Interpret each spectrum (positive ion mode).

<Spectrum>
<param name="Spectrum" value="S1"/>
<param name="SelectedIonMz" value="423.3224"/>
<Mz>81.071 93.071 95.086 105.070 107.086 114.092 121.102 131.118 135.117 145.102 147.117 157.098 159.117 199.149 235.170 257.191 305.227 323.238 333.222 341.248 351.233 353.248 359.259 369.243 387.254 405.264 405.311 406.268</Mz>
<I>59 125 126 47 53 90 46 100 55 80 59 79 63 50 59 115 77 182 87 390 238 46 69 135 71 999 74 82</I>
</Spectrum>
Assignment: Low-mass fragments fit 159.117 C12H15+, 147.117 C11H15+, 145.102 C11H13+, 135.117 C10H15+, 114.092 C6H12NO+, 107.086 C8H11+, 95.086 C7H11+, 93.071 C7H9+, 81.071 C6H9+. No confident formula. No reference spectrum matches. Elutes at 16.2 min.

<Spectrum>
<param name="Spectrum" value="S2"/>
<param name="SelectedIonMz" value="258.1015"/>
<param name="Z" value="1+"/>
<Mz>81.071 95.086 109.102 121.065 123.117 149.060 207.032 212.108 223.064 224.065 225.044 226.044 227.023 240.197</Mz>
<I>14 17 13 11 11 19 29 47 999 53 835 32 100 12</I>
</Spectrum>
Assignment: Reads as siloxane background ion. Confidence 0.95. Elutes at 16.1 min.

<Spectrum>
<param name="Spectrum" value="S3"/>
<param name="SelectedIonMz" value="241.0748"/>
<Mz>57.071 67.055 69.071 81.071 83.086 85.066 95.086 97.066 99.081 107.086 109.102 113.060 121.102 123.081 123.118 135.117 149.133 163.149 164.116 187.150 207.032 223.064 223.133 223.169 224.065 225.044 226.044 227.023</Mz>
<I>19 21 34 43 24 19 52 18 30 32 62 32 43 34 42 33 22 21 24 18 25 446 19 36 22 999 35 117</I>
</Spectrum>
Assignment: Reads as siloxane background ion. Confidence 0.95. Elutes at 16.2 min.

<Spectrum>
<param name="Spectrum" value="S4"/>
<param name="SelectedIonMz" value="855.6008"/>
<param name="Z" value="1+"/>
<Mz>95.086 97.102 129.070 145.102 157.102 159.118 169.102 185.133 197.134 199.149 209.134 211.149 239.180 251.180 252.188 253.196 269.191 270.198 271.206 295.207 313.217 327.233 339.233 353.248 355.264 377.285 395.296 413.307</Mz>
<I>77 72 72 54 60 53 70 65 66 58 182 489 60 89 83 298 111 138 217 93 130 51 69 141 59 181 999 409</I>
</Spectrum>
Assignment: Low-mass fragments fit 169.102 C13H13+, 159.118 C12H15+, 157.102 C12H13+, 145.102 C11H13+, 129.070 C10H9+, 97.102 C7H13+, 95.086 C7H11+. No confident formula. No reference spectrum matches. Elutes at 16.2 min.

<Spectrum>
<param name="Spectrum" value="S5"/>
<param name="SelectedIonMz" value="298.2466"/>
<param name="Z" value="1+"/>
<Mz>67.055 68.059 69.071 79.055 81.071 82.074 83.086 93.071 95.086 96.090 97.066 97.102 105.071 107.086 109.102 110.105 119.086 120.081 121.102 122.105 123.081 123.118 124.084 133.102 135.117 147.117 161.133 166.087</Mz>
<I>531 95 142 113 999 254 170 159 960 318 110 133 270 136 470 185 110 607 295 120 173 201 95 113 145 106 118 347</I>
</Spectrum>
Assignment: Low-mass fragments fit 97.102 C7H13+, 97.066 C6H9O+, 95.086 C7H11+, 93.071 C7H9+, 83.086 C6H11+, 81.071 C6H9+, 79.055 C6H7+, 69.071 C5H9+, 67.055 C5H7+. No confident formula. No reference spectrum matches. Elutes at 16.2 min.

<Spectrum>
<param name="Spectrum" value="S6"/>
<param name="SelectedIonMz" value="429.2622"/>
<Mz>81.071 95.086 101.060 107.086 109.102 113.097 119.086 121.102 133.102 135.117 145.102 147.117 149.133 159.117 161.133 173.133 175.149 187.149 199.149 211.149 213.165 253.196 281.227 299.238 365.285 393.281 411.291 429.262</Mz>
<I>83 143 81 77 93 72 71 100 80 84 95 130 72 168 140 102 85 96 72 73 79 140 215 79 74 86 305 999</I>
<ann>"C6H9+" "C7H11+" "C5H9O2+" "C8H11+" "C8H13+" "C7H13O+" "C9H11+" "C9H13+" "C10H13+" "C10H15+" "C11H13+" "C11H15+" "C11H17+" "C12H15+" "C12H17+" "C13H17+" "C13H19+" "C14H19+" "C15H19+" "C16H19+" "C16H21+" "C19H25+ loss of C5H13NaO5" "C21H29+ loss of C3H9NaO5" "C21H31O+ loss of C3H7NaO4" "" "" "" "precursor"</ann>
</Spectrum>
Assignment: Ion C24H38NaO5+, likely [M+Na]+ of C24H38O5; structure open. This ion alone may not settle the call. Confidence 0.82. Elutes at 16.2 min.

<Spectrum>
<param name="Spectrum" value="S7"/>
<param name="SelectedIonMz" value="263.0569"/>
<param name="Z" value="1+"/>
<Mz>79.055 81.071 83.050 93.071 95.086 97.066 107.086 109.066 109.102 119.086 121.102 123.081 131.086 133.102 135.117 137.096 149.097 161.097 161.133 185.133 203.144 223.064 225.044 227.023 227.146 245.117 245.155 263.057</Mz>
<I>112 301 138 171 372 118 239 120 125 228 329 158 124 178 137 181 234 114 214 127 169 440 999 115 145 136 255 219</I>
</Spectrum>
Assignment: Low-mass fragments fit 131.086 C10H11+, 123.081 C8H11O+, 119.086 C9H11+, 109.066 C7H9O+, 107.086 C8H11+, 93.071 C7H9+, 83.050 C5H7O+, 81.071 C6H9+, 79.055 C6H7+. No confident formula. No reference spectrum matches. Elutes at 16.1 min.

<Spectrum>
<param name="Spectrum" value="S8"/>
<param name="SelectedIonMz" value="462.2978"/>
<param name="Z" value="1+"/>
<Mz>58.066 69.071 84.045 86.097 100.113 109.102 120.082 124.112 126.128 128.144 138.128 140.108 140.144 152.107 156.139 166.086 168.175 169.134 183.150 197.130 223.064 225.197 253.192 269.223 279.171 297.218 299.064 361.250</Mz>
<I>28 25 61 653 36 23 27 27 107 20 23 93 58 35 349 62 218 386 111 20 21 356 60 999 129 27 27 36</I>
<ann>"" "" "C4H6NO+" "C5H12N+" "" "" "" "" "C8H16N+" "" "" "C8H14NO+" "C9H18N+" "" "C9H18NO+" "C9H12NO2+" "C11H22N+" "C9H17N2O+" "C10H19N2O+" "" "" "C13H25N2O+" "C14H25N2O2+" "C15H29N2O2+ loss of C10H11NO3" "C15H23N2O3+ loss of C10H17NO2" "" "" ""</ann>
</Spectrum>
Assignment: Ion C25H40N3O5+, likely [M+H]+ of C25H39N3O5; structure open. Confidence 0.76. Elutes at 16.1 min.

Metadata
Organism: Mus musculus
Instrument: Q-Exactive
Preparation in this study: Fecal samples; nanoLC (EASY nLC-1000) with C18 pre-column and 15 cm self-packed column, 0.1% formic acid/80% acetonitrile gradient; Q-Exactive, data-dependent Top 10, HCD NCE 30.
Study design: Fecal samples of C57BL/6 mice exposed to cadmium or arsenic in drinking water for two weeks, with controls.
Medium: drinking water
Time: 2 weeks exposure
Method: nanoLC Q-Exactive positive DDA
Strain: C57BL/6
Material: feces
Data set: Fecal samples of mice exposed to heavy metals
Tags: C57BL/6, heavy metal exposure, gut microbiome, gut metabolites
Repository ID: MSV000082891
